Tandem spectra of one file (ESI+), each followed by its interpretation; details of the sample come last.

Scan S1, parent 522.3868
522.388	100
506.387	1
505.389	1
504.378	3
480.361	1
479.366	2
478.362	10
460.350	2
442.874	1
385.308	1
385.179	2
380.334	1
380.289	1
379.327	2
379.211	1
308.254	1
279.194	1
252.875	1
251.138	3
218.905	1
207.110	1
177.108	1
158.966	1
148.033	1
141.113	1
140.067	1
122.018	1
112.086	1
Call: Ranked ion formulas (unconfirmed): C29H52N3O5+ (score 0.62, explains 77%). Top candidate: [M+H]+ of C29H51N3O5. Under C29H52N3O5+: assigned ions: 504.378 C29H50N3O4+, 480.361 C28H50NO5+, 478.362 C27H48N3O4+, 460.350 C27H46N3O3+, 385.308 C26H41O2+, 379.327 C23H43N2O2+, 279.194 C17H27O3+, 251.138 C13H19N2O3+, 207.110 C11H15N2O2+, 148.033 C3H6N3O4+, 112.086 C5H10N3+. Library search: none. Retention time: 11.0 min.

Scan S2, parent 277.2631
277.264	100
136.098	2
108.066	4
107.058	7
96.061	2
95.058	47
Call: Ranked ion formulas (unconfirmed): C18H33N2+ (score 0.34, explains 82%). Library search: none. Retention time: 13.8 min.

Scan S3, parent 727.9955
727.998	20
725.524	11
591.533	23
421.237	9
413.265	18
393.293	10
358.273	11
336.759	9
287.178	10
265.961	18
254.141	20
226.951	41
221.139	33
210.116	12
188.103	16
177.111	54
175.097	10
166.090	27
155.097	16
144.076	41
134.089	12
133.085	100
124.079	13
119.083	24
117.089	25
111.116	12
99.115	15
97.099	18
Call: By mass alone: 111.116 C8H15+, 99.115 C7H15+, 97.099 C7H13+. No confident formula. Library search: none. Retention time: 14.2 min.

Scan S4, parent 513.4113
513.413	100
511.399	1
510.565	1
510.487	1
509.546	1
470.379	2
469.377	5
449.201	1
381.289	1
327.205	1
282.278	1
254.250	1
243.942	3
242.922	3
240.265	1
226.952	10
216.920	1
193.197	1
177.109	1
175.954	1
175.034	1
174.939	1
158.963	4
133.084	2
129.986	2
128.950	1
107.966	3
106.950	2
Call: No confident formula. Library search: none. Retention time: 14.8 min.

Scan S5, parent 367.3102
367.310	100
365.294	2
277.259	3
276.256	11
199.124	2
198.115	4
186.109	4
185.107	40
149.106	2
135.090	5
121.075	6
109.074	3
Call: Ranked ion formulas (unconfirmed): C25H39N2+ (score 0.25, explains 88%). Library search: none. Retention time: 14.9 min.

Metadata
Source: Xenorhabdus
Instrument: impact
Preparation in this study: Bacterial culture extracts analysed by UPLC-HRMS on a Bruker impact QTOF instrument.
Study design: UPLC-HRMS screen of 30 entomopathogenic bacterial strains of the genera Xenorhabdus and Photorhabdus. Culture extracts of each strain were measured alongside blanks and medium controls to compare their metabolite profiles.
Data set: Xenorhabdus Photorhabdus GoetheUni
